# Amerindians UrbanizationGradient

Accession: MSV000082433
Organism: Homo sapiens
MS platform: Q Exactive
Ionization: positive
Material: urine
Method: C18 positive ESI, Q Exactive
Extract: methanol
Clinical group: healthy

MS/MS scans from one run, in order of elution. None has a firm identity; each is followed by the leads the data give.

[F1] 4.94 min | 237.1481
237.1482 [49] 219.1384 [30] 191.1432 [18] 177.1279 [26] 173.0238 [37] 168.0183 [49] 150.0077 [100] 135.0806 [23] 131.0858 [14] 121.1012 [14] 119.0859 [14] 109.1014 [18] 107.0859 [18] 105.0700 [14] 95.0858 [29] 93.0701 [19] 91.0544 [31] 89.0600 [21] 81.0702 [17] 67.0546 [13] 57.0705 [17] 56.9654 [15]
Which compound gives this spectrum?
Ion formula C14H21O3+; adduct and structure open.
Assigned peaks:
- 237.1482 = C14H21O3+ (precursor)
- 219.1384 = C14H19O2+ (H2O lost)
- 191.1432 = C13H19O+ (CH2O2 lost)
- 177.1279 = C12H17O+ (C2H4O2 lost)
- 135.0806 = C9H11O+
- 131.0858 = C10H11+
- 121.1012 = C9H13+
- 119.0859 = C9H11+
- 109.1014 = C8H13+
- 107.0859 = C8H11+
- 105.0700 = C8H9+
- 95.0858 = C7H11+
- 93.0701 = C7H9+
- 91.0544 = C7H7+
- 81.0702 = C6H9+
- 67.0546 = C5H7+
- 57.0705 = C4H9+

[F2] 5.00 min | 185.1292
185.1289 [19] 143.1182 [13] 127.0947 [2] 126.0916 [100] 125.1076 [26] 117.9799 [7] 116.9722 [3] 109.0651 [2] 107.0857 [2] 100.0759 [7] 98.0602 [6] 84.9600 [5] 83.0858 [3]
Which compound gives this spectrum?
Ion C9H17N2O2+, likely [M+H]+ of C9H16N2O2; structure open.
Assigned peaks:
- 185.1289 = C9H17N2O2+ (precursor)
- 143.1182 = C7H15N2O+ (C2H2O lost)
- 126.0916 = C7H12NO+ (C2H5NO lost)
- 125.1076 = C7H13N2+ (C2H4O2 lost)
- 100.0759 = C5H10NO+ (C4H7NO lost)
- 98.0602 = C5H8NO+ (C4H9NO lost)
Candidates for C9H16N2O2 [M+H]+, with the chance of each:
- N-[3-(2-oxopyrrolidin-1-yl)propyl]acetamide, CC(=O)NCCCN1CCCC1=O 0.43
- other 0.57

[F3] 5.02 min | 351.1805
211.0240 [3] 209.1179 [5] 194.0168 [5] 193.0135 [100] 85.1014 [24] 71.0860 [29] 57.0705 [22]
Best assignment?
[M+H]+ of C19H26O6; a weak lead is 4-decoxycarbonylbenzene-1,3-dicarboxylic acid, CCCCCCCCCCOC(=O)c1ccc(C(=O)O)cc1C(=O)O or something close to it. Likely class: Benzene and substituted derivatives.
Assigned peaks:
- 209.1179 = C12H17O3+
- 193.0135 = C9H5O5+
- 85.1014 = C6H13+
- 71.0860 = C5H11+
- 57.0705 = C4H9+
Candidates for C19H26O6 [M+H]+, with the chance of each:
- 4-decoxycarbonylbenzene-1,3-dicarboxylic acid, CCCCCCCCCCOC(=O)c1ccc(C(=O)O)cc1C(=O)O 0.14
- 4-(8-methylnonoxycarbonyl)benzene-1,3-dicarboxylic acid, CC(C)CCCCCCCOC(=O)c1ccc(C(=O)O)cc1C(=O)O 0.10
- 2-(8-methylnonoxycarbonyl)terephthalic acid, CC(C)CCCCCCCOC(=O)c1cc(C(=O)O)ccc1C(=O)O 0.09
- 3-(8-methylnonoxycarbonyl)phthalic acid, CC(C)CCCCCCCOC(=O)c1cccc(C(=O)O)c1C(=O)O 0.04
- 2-decoxycarbonylterephthalic acid, CCCCCCCCCCOC(=O)c1cc(C(=O)O)ccc1C(=O)O 0.04
- other 0.59
